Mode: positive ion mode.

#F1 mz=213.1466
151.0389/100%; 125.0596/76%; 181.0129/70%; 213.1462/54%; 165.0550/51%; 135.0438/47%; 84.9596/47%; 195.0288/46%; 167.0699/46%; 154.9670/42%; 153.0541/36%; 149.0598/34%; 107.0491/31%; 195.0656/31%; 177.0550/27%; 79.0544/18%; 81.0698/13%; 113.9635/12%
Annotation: Ion formula probably C10H22NaO3+. This ion alone may not settle the call. Some main peaks are unassigned, so the spectrum may be mixed. Eluted at 317 s.

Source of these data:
The study covers: Bacteria, Fungi
Mass spectrometer: Q Exactive Plus
Preparation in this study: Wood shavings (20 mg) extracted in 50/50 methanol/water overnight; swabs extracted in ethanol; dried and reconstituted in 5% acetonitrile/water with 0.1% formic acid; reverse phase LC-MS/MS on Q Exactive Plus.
Run details: material: wood shavings extract; extract: 50% methanol soak; method: reverse phase LC-MS/MS, Q Exactive Plus
Dataset: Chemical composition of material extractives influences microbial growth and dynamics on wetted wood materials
Tags: metabolomics, built environment, wood
